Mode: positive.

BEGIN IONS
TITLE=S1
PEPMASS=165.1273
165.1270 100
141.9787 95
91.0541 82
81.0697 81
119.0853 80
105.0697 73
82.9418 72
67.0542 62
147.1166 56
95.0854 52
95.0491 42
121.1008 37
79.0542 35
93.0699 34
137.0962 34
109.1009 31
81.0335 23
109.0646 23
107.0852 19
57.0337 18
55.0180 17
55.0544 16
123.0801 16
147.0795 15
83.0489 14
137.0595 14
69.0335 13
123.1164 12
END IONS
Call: Losses from the precursor: H2O to 147.1166, C2H4 to 137.0962, C2H6O to 119.0853, C4H8 to 109.0646. Fragment formulas: 91.0541 C7H7+, 81.0697 C6H9+. C11H17O+; most likely C11H16O as [M+H]+. No structure assigned. Class: Organooxygen compounds. Confidence 0.77. RT = 1.2 min.
Chance of each structure for C11H16O [M+H]+: bicyclo[5.3.1]undec-7-en-2-one, O=C1CCCCC2=CCCC1C2: 10%; other: 90%

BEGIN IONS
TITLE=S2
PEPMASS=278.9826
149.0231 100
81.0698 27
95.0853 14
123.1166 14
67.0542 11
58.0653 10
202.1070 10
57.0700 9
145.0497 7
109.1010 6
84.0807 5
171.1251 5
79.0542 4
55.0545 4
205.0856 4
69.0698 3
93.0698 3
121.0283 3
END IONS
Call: Fragments with one fitting formula: 67.0542 C5H7+, 58.0653 C3H8N+, 57.0700 C4H9+. No confident formula. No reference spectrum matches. RT = 3.8 min

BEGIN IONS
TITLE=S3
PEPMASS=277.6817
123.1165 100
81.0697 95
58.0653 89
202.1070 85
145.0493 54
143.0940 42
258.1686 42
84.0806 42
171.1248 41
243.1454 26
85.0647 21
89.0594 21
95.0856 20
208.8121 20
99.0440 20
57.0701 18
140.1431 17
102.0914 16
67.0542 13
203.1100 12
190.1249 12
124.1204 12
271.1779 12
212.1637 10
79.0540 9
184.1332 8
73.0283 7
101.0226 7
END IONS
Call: Fragments with one fitting formula: 67.0542 C5H7+, 58.0653 C3H8N+, 57.0701 C4H9+. No confident formula. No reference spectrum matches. RT = 3.7 min

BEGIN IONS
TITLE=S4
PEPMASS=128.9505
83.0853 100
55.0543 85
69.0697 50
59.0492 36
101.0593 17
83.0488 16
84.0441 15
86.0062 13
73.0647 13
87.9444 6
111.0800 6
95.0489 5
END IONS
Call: No confident formula. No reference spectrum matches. RT = 4.5 min

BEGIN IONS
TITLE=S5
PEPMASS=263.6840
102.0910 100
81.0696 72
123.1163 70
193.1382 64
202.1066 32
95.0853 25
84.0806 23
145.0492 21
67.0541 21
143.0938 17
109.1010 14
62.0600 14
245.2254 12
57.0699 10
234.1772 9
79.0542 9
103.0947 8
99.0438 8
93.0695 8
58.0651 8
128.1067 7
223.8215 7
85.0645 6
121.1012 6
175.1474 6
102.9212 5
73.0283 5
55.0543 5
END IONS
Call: Fragments with one fitting formula: 62.0600 C2H8NO+, 58.0651 C3H8N+, 57.0699 C4H9+. No confident formula. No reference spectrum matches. RT = 3.6 min

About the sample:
MS platform: Q Exactive
This injection: run type: blank
Data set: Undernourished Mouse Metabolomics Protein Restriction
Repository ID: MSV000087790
